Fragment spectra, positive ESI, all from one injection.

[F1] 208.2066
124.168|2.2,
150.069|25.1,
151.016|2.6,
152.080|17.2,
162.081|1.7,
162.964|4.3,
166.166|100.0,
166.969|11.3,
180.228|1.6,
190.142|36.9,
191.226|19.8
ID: Best ion formula, uncertain: C14H26N+. Some main peaks are unassigned, so the spectrum may be mixed. It comes off at 94 s.

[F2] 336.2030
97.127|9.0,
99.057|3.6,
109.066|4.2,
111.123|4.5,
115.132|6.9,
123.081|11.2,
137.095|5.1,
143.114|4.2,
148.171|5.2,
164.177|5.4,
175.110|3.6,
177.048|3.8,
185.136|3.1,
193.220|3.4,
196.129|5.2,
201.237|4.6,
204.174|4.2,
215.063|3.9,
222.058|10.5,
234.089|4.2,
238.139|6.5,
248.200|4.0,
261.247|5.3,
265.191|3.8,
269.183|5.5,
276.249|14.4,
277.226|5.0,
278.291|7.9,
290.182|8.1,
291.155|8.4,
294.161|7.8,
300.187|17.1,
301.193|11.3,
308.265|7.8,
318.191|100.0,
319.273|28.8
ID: Small ions: 123.081 C8H11O+. Tentative formulas, best first: C15H30NO7+ 0.43. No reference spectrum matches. It comes off at 97 s.

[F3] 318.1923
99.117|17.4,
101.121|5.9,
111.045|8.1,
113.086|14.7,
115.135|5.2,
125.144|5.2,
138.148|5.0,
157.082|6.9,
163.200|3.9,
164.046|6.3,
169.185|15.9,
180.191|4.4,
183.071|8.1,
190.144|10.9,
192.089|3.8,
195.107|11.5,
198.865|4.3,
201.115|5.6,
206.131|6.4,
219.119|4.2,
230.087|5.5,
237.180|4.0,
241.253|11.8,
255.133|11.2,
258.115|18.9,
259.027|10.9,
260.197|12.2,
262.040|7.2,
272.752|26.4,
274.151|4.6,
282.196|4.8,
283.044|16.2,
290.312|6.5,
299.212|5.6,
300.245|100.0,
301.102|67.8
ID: Small ions: 111.045 C6H7O2+, 99.117 C7H15+. No confident formula. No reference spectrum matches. It comes off at 98 s.

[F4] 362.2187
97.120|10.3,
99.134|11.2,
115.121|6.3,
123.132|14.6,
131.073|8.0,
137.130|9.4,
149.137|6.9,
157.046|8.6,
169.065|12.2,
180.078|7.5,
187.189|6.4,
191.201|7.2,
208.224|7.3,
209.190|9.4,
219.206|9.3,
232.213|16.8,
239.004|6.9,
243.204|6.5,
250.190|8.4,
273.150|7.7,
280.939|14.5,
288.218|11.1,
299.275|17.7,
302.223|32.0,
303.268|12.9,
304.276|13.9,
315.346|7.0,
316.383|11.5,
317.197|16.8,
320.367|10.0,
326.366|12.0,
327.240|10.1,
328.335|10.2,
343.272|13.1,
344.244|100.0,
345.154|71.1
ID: Losses from the precursor: CH3NO to 317.197, C2H2O3 to 288.218. No confident formula. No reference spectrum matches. It comes off at 98 s.

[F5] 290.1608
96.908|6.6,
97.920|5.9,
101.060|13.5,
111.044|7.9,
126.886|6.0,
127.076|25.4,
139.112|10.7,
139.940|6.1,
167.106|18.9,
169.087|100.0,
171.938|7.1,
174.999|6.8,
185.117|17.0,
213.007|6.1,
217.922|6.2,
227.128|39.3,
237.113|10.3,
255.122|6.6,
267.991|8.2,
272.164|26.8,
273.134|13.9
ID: Ion C13H24NO6+, likely [M+NH4]+ of C13H20O6; structure open. It comes off at 103 s.
Structure candidates for C13H20O6 [M+NH4]+, most likely first: 6,8-dioxotridecanedioic acid, O=C(O)CCCCC(=O)CC(=O)CCCCC(=O)O (0.05); CCC1CC(=O)OC(C)CC(=O)OC(C)CC(=O)O1 (0.03); CC(C)(CC(=O)CC(=O)CC(C)(C)C(=O)O)C(=O)O (in silico) (0.03); not listed (0.89)
Peaks: 101.060: C5H9O2+; 111.044: C6H7O2+; 127.076: C7H11O2+; 139.112: C9H15O+; 167.106: C10H15O2+; 169.087: C9H13O3+; 185.117: C10H17O3+; 227.128: C12H19O4+ (loss of CH5NO2); 237.113: C13H17O4+ (loss of 2 H2O + NH3); 273.134: C13H21O6+ (loss of NH3)

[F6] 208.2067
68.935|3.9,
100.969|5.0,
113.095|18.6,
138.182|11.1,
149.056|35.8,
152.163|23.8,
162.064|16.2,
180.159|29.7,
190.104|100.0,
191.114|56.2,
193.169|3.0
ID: Best ion formula, uncertain: C14H26N+. Some main peaks are unassigned, so the spectrum may be mixed. It comes off at 105 s.

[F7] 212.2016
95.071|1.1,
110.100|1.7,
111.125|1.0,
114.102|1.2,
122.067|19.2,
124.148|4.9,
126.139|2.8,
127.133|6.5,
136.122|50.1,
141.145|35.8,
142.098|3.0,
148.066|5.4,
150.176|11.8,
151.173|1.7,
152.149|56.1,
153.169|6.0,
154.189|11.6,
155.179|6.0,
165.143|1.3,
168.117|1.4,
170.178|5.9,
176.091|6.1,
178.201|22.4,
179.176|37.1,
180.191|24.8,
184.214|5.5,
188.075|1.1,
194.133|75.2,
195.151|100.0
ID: Best ion formula, uncertain: C13H26NO+. This scan alone may not settle the call. Some main peaks are unassigned, so the spectrum may be mixed. It comes off at 106 s.

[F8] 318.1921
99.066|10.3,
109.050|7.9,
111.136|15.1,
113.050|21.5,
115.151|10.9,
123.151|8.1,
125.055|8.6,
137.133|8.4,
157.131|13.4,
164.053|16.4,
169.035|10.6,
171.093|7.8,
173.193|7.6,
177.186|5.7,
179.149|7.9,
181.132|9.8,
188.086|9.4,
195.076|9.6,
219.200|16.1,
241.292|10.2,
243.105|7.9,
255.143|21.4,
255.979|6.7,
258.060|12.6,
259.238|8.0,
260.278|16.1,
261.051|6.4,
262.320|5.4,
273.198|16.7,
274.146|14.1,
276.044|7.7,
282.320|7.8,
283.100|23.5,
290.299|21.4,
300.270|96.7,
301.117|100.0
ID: Small ions: 171.093 C11H11N2+, 137.133 C10H17+. No confident formula. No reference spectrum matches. It comes off at 108 s.

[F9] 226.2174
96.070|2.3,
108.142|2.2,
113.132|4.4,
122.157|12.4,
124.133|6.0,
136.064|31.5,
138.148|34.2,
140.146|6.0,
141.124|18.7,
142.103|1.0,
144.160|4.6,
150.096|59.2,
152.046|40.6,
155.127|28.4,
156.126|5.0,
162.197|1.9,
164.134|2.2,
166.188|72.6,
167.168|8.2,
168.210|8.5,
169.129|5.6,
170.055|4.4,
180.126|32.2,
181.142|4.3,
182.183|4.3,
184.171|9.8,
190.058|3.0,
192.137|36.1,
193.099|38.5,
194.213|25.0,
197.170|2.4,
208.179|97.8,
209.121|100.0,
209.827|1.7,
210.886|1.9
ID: Best ion formula, uncertain: C14H28NO+. This scan alone may not settle the call. Some main peaks are unassigned, so the spectrum may be mixed. It comes off at 110 s.

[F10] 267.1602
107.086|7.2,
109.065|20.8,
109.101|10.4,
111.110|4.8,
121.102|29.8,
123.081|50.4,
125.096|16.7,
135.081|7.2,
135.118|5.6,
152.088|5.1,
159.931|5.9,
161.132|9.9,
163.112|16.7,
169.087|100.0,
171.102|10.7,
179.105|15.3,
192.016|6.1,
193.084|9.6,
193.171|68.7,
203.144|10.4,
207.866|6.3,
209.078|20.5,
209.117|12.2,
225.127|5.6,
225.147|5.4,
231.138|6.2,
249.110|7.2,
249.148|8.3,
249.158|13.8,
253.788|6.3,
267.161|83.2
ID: Ion C15H23O4+, likely [M+H]+ of C15H22O4; structure open. It comes off at 113 s.
Peaks: 107.086: C8H11+; 109.065: C7H9O+; 109.101: C8H13+; 121.102: C9H13+; 123.081: C8H11O+; 125.096: C8H13O+; 135.081: C9H11O+; 135.118: C10H15+; 161.132: C12H17+; 163.112: C11H15O+; 169.087: C9H13O3+ (loss of C6H10O); 171.102: C9H15O3+ (loss of C6H8O); 203.144: C14H19O+ (loss of CH2O2 + H2O); 231.138: C15H19O2+ (loss of 2 H2O); 267.161: C15H23O4+ (precursor)

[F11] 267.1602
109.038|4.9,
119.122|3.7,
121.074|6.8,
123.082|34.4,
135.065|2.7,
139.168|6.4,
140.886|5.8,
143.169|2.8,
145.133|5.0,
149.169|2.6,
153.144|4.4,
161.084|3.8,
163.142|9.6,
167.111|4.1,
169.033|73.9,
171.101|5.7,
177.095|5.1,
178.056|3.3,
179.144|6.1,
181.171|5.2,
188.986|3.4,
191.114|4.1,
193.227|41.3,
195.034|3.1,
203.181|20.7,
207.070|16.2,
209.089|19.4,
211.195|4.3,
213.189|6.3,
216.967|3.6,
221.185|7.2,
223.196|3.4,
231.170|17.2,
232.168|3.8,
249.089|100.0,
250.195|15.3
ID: Ion formula C15H23O4+; adduct and structure open. This scan alone may not settle the call. Some main peaks are unassigned, so the spectrum may be mixed. It comes off at 113 s.

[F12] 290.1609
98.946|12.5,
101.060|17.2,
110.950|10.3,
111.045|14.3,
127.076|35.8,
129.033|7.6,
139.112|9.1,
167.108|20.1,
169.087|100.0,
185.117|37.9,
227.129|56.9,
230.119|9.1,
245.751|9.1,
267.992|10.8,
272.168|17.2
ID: Ion C13H24NO6+, likely [M+NH4]+ of C13H20O6; structure open. It comes off at 113 s.
Structure candidates for C13H20O6 [M+NH4]+, most likely first: 6,8-dioxotridecanedioic acid, O=C(O)CCCCC(=O)CC(=O)CCCCC(=O)O (0.05); CCC1CC(=O)OC(C)CC(=O)OC(C)CC(=O)O1 (0.03); CC(C)(CC(=O)CC(=O)CC(C)(C)C(=O)O)C(=O)O (in silico) (0.03); not listed (0.89)
Peaks: 101.060: C5H9O2+; 111.045: C6H7O2+; 127.076: C7H11O2+; 139.112: C9H15O+; 167.108: C10H15O2+; 169.087: C9H13O3+; 185.117: C10H17O3+; 227.129: C12H19O4+ (loss of CH5NO2)

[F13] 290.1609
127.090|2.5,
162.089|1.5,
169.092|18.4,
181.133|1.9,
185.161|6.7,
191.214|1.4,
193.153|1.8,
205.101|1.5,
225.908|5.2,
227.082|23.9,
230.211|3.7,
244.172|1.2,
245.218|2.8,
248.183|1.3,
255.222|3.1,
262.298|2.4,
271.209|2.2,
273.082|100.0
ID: Ion formula C13H24NO6+; adduct and structure open. This scan alone may not settle the call. Some main peaks are unassigned, so the spectrum may be mixed. It comes off at 114 s.

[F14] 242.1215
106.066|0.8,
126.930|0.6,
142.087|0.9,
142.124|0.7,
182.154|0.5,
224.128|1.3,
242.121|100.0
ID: Best ion formula, uncertain: C12H20NO2S+. This scan alone may not settle the call. It comes off at 114 s.
Peaks: 106.066: C7H8N+; 142.087: C7H12NO2+; 142.124: C8H16NO+ (loss of C4H4OS); 182.154: C11H20NO+ (loss of COS); 242.121: C12H20NO2S+ (precursor)

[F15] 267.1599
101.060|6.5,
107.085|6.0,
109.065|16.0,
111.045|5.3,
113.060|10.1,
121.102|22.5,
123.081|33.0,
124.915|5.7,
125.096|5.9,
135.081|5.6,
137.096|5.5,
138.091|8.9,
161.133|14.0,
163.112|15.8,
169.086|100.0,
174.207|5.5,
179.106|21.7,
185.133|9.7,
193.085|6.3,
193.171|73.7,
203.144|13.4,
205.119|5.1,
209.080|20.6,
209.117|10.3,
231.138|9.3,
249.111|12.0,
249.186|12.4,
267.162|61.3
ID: Ion C15H23O4+, likely [M+H]+ of C15H22O4; structure open. It comes off at 123 s.
Peaks: 101.060: C5H9O2+; 107.085: C8H11+; 109.065: C7H9O+; 111.045: C6H7O2+; 113.060: C6H9O2+; 121.102: C9H13+; 123.081: C8H11O+; 125.096: C8H13O+; 135.081: C9H11O+; 137.096: C9H13O+; 161.133: C12H17+; 163.112: C11H15O+; 169.086: C9H13O3+ (loss of C6H10O); 185.133: C14H17+ (loss of CH6O4); 203.144: C14H19O+ (loss of CH2O2 + H2O); 209.117: C12H17O3+ (loss of C3H6O); 231.138: C15H19O2+ (loss of 2 H2O); 267.162: C15H23O4+ (precursor)

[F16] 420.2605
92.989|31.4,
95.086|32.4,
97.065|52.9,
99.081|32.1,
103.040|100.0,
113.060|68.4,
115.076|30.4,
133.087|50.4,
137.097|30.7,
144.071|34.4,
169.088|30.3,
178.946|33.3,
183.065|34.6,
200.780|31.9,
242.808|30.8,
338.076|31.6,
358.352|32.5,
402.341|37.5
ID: Best ion formula, uncertain: C20H38NO8+. It comes off at 124 s.
Structure candidates for C20H34O8 [M+NH4]+, most likely first: Botcinolide, CCCCC(O)C=CC(=O)OC1C(C)OC(=O)C(C)C(O)C(C)(O)C(O)C1C (0.13); not listed (0.87)
Peaks: 95.086: C7H11+; 97.065: C6H9O+; 99.081: C6H11O+; 103.040: C4H7O3+; 113.060: C6H9O2+; 115.076: C6H11O2+; 133.087: C6H13O3+; 137.097: C9H13O+; 183.065: C9H11O4+

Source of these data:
Sample origin: Homo sapiens
Instrument: LTQ Orbitrap Velos
Study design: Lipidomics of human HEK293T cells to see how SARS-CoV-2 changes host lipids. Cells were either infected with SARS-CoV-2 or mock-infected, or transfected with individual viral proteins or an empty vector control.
Time: 24 h
Strain: HEK293T-ACE2
Material: cells
Treatment: SARS-CoV-2 infection (USA-WA1/2020)
Data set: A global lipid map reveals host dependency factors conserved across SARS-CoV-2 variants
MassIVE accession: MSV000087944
